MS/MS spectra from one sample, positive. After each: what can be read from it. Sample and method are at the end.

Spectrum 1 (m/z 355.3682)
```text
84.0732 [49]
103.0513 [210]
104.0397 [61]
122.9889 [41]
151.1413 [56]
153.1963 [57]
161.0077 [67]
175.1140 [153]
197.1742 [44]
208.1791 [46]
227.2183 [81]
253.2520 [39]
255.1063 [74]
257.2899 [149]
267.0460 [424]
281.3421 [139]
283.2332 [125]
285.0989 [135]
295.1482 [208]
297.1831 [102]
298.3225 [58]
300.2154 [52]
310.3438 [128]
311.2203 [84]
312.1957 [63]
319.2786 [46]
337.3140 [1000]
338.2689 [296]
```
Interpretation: Reads as siloxane background ion. This scan alone may not settle the call. Eluted at 30.1 min.

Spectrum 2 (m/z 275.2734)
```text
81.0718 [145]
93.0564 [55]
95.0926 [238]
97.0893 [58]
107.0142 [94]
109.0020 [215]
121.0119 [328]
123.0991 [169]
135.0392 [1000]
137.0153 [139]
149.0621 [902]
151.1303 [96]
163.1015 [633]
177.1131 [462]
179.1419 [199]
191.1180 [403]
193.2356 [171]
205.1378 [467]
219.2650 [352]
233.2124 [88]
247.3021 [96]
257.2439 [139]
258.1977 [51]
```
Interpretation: Composition C20H35+; not identified further. This scan alone may not settle the call. Some main peaks are unassigned, so the spectrum may be mixed. Eluted at 30.1 min.

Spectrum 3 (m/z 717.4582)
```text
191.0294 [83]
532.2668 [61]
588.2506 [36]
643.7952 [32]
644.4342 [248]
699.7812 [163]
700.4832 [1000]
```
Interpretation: Ion formula probably C42H61N4O6+. This scan alone may not settle the call. Some main peaks are unassigned, so the spectrum may be mixed. Eluted at 30.1 min.

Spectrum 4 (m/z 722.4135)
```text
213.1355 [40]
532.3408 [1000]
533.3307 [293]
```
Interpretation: Tentatively Antioxidant TH-1790, Cc1cc(C(C)(C)C)c(O)c(C)c1Cn1c(=O)n(Cc2c(C)cc(C(C)(C)C)c(O)c2C)c(=O)n(Cc2c(C)cc(C(C)(C)C)c(O)c2C)c1=O (C42H57N3O6, [M+Na]+). Class: Benzene and substituted derivatives. This scan alone may not settle the call. Eluted at 30.2 min.
Structure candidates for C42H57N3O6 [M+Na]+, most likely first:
  Antioxidant TH-1790, Cc1cc(C(C)(C)C)c(O)c(C)c1Cn1c(=O)n(Cc2c(C)cc(C(C)(C)C)c(O)c2C)c(=O)n(Cc2c(C)cc(C(C)(C)C)c(O)c2C)c1=O, p=0.53
  CCc1cc(Cn2c(=O)n(Cc3cc(CC)c(O)c(C(C)(C)C)c3)c(=O)n(Cc3cc(CC)c(O)c(C(C)(C)C)c3)c2=O)cc(C(C)(C)C)c1O, p=0.03
  CC(C)c1cc(Cn2c(=O)n(Cc3cc(C(C)C)c(O)c(C(C)C)c3)c(=O)n(Cc3cc(C(C)C)c(O)c(C(C)C)c3)c2=O)cc(C(C)C)c1O, p=0.03
  other, p=0.41
Peak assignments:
  m/z 533.3307 C37H43NO2+•

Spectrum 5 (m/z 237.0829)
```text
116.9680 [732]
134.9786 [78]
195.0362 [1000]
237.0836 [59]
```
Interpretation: Likely calcium adduct ion: CaC8H21O3S+. Eluted at 30.3 min.

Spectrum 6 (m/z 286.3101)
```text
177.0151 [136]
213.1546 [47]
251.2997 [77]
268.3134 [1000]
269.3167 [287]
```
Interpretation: Ion formula probably C18H40NO+. Eluted at 30.4 min.

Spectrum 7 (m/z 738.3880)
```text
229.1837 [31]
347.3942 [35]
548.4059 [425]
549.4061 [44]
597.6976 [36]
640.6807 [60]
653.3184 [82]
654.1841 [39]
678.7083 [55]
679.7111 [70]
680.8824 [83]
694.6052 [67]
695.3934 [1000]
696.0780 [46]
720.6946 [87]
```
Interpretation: Ion formula probably C42H57KN3O6+. This ion alone may not settle the call. Eluted at 30.5 min.

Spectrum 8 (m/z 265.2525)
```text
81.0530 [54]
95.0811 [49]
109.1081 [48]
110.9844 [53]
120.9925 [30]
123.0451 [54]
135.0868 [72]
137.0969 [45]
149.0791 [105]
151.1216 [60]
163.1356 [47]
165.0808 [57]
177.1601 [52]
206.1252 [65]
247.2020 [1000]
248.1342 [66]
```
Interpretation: Ion formula probably C18H33O+. This ion alone may not settle the call. Some main peaks are unassigned, so the spectrum may be mixed. Eluted at 30.5 min.

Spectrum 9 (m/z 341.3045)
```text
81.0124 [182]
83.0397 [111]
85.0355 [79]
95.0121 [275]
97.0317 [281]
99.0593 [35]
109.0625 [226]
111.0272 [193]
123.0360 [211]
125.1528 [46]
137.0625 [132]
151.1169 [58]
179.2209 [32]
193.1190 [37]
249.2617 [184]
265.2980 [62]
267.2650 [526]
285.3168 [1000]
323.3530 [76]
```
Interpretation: Ion formula probably C21H41O3+. Eluted at 30.6 min.

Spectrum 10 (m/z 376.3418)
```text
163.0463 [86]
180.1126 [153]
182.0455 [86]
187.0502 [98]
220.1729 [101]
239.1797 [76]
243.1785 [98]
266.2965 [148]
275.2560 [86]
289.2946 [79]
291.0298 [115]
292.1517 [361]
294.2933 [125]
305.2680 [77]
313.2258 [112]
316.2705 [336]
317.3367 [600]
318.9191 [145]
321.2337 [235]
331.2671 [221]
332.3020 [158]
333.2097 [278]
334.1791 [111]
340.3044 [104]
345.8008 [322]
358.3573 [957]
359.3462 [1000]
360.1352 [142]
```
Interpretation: Ion formula probably C21H46NO4+. This scan alone may not settle the call. Eluted at 30.7 min.

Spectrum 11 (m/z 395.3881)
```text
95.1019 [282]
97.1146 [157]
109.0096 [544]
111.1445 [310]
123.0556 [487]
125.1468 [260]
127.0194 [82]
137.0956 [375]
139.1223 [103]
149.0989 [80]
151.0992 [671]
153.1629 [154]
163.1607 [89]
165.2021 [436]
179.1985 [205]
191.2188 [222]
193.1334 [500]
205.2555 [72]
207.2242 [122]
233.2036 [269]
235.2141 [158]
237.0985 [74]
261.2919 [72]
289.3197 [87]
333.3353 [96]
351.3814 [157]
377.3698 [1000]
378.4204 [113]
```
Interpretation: Composition C26H51O2+; not identified further. This scan alone may not settle the call. Some main peaks are unassigned, so the spectrum may be mixed. Eluted at 30.8 min.

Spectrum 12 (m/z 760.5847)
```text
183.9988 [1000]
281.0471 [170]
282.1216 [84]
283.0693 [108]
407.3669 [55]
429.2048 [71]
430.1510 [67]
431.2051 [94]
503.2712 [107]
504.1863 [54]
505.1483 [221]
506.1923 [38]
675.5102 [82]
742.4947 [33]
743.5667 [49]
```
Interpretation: Composition C42H83NO8P+; not identified further. This scan alone may not settle the call. Eluted at 30.8 min.

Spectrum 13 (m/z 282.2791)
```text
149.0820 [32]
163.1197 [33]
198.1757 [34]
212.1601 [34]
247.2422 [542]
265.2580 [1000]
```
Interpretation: Ion formula probably C18H36NO+. Some main peaks are unassigned, so the spectrum may be mixed. Eluted at 31.0 min.

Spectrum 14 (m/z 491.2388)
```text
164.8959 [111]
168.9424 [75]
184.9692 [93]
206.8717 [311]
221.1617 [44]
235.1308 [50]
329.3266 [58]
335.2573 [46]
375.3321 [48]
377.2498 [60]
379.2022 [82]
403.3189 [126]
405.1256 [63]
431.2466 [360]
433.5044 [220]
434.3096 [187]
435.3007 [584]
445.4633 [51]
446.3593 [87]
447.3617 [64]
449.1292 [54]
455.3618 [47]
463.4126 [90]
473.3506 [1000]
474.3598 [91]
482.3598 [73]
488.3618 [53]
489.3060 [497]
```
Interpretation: Ion formula probably C25H35N2O8+. This scan alone may not settle the call. Eluted at 31.1 min.

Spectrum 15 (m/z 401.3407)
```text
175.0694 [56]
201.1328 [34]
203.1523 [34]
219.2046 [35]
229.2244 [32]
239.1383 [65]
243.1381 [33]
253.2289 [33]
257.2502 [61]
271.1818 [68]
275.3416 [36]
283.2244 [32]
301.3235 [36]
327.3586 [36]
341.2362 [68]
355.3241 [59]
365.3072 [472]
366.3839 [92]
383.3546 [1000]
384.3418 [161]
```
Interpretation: Ion formula probably C27H45O2+. This scan alone may not settle the call. Some main peaks are unassigned, so the spectrum may be mixed. Eluted at 31.1 min.

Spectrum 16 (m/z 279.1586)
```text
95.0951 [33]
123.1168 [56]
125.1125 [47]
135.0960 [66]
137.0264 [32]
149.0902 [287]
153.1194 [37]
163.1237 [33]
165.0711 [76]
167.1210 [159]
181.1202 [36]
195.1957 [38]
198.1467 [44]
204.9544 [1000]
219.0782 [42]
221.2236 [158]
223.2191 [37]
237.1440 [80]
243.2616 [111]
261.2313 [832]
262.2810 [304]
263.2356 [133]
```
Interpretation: Composition C16H23O4+; not identified further. This scan alone may not settle the call. Some main peaks are unassigned, so the spectrum may be mixed. Eluted at 31.2 min.

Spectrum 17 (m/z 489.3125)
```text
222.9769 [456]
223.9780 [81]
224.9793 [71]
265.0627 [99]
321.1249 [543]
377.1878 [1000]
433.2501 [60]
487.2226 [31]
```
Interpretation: C29H46O4P+; most likely C29H45O4P as [M+H]+. No structure assigned. Eluted at 31.3 min.
Structure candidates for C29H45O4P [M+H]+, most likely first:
  bis(2,4-ditert-butylphenyl) methyl phosphate, COP(=O)(Oc1ccc(C(C)(C)C)cc1C(C)(C)C)Oc1ccc(C(C)(C)C)cc1C(C)(C)C, p=0.37
  other, p=0.63
Peak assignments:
  m/z 433.2501 C25H38O4P+ (C4H8 lost)
  m/z 377.1878 C21H30O4P+ (C8H16 lost)
  m/z 321.1249 C17H22O4P+ (C12H24 lost)
  m/z 265.0627 C13H14O4P+

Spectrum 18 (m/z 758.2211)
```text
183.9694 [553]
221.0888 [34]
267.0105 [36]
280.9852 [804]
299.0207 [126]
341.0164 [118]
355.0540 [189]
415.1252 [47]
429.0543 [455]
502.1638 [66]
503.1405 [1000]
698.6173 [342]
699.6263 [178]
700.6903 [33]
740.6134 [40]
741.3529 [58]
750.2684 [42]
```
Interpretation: Reads as siloxane background ion. This scan alone may not settle the call. Eluted at 31.3 min.

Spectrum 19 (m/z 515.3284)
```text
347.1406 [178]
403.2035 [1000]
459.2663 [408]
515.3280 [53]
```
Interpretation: C31H48O4P+; most likely C31H47O4P as [M+H]+. No structure assigned. Eluted at 31.4 min.
Peak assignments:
  m/z 515.3280 precursor
  m/z 459.2663 C27H40O4P+ (C4H8 lost)
  m/z 403.2035 C23H32O4P+ (C8H16 lost)
  m/z 347.1406 C19H24O4P+ (C12H24 lost)

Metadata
Organism: Homo sapiens
Mass spectrometer: LTQ Orbitrap Velos
Material: Calu-3 2B4 cells
Time: 18 hours
Method: lipidomics, positive mode
Treatment: MERS-CoV delta16 mutant infection
Dataset: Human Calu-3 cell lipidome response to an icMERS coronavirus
